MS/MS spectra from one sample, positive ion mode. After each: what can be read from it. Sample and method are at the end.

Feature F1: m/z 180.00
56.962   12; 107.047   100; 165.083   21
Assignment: Likely inorganic or metal-containing ion. This scan alone may not settle the call. Confidence 0.78. Observed at 3.7 min.

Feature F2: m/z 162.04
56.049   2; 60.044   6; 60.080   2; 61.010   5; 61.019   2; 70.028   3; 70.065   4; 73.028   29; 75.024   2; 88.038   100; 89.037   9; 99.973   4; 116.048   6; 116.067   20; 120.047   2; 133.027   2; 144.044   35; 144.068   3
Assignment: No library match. No formula scored well. Low-mass fragments fit 73.028 C3H5O2+, 60.044 C2H6NO+. Observed at 3.7 min.

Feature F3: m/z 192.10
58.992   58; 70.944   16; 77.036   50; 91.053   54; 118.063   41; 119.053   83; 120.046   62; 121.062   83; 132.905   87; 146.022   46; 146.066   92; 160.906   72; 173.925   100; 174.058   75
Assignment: Likely inorganic or metal-containing ion. This scan alone may not settle the call. Confidence 0.78. Observed at 3.7 min.

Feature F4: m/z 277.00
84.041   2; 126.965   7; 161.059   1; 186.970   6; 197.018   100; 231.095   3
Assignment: Likely inorganic or metal-containing ion. This scan alone may not settle the call. Confidence 0.78. Observed at 3.7 min.

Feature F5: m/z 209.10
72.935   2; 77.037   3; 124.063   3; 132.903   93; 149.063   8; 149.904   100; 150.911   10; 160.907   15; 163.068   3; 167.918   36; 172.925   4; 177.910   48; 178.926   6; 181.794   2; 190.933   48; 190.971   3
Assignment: Likely inorganic or metal-containing ion. Confidence 0.80. Observed at 3.7 min.

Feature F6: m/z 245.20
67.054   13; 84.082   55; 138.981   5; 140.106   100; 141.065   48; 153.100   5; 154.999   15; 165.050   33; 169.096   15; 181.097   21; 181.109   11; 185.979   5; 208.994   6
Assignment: Likely inorganic or metal-containing ion. This scan alone may not settle the call. Confidence 0.78. Observed at 3.7 min.

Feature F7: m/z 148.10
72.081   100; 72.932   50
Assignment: Likely inorganic or metal-containing ion. This scan alone may not settle the call. Confidence 0.76. Observed at 3.8 min.

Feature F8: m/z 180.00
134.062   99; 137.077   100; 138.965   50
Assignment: Likely inorganic or metal-containing ion. This scan alone may not settle the call. Confidence 0.78. Observed at 3.8 min.

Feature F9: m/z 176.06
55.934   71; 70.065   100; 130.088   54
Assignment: Likely inorganic or metal-containing ion. This scan alone may not settle the call. Confidence 0.78. Observed at 3.8 min.

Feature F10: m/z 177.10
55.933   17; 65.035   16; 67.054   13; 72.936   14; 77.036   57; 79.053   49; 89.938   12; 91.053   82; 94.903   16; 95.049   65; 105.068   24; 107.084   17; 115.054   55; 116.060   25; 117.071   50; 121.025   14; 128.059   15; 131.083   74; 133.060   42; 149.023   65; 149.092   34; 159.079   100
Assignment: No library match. No formula scored well. Low-mass fragments fit 149.092 C5H13N2O3+, 115.054 C9H7+, 95.049 C6H7O+, 67.054 C5H7+. Observed at 3.9 min.

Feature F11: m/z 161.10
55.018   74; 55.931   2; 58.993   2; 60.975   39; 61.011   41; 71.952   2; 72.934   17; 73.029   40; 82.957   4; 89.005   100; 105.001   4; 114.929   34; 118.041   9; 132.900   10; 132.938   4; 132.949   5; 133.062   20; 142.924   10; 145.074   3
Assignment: Likely inorganic or metal-containing ion. This scan alone may not settle the call. Confidence 0.78. Observed at 3.9 min.

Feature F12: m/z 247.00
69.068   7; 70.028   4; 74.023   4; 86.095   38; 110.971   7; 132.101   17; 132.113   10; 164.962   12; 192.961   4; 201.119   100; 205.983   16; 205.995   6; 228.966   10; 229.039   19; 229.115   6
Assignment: Likely inorganic or metal-containing ion. This scan alone may not settle the call. Confidence 0.78. Observed at 3.9 min.

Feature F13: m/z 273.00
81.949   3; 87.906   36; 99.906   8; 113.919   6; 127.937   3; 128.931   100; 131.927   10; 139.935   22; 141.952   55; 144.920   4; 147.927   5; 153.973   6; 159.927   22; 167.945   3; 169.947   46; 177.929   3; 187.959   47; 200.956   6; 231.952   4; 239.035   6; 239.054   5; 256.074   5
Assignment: Likely inorganic or metal-containing ion. Confidence 0.80. Observed at 3.9 min.

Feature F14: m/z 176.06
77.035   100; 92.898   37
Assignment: Likely inorganic or metal-containing ion. This scan alone may not settle the call. Confidence 0.78. Observed at 3.9 min.

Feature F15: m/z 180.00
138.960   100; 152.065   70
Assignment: Likely inorganic or metal-containing ion. This scan alone may not settle the call. Confidence 0.78. Observed at 4.0 min.

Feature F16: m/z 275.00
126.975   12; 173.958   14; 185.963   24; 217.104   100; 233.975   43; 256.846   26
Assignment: Likely inorganic or metal-containing ion. This scan alone may not settle the call. Confidence 0.78. Observed at 4.0 min.

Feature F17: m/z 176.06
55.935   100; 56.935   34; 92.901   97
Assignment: Likely inorganic or metal-containing ion. This scan alone may not settle the call. Confidence 0.78. Observed at 4.0 min.

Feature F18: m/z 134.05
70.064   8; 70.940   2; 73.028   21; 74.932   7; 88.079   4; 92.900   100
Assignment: Likely inorganic or metal-containing ion. This scan alone may not settle the call. Confidence 0.78. Observed at 4.0 min.

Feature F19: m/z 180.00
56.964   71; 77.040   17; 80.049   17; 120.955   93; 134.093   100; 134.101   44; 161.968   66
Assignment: Likely inorganic or metal-containing ion. This scan alone may not settle the call. Confidence 0.78. Observed at 4.0 min.

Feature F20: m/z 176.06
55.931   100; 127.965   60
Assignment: Likely inorganic or metal-containing ion. This scan alone may not settle the call. Confidence 0.78. Observed at 4.1 min.

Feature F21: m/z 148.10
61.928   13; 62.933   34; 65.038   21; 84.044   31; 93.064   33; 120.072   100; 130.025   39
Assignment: Likely inorganic or metal-containing ion. This scan alone may not settle the call. Confidence 0.78. Observed at 4.1 min.

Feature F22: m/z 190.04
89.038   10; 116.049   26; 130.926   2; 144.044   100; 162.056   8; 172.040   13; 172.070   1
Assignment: Likely inorganic or metal-containing ion. This scan alone may not settle the call. Confidence 0.78. Observed at 4.2 min.

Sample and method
Source: Mus musculus
Mass spectrometer: ABI Sciex 5600 TripleTOF
Study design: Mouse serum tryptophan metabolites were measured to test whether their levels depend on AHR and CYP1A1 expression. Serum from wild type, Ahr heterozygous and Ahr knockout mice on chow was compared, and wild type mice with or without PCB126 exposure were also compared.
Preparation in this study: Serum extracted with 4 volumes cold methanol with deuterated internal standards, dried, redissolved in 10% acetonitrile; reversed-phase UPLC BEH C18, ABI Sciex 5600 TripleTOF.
Sample: treatment: none (chow diet); material: serum; genotype: wild type
Study: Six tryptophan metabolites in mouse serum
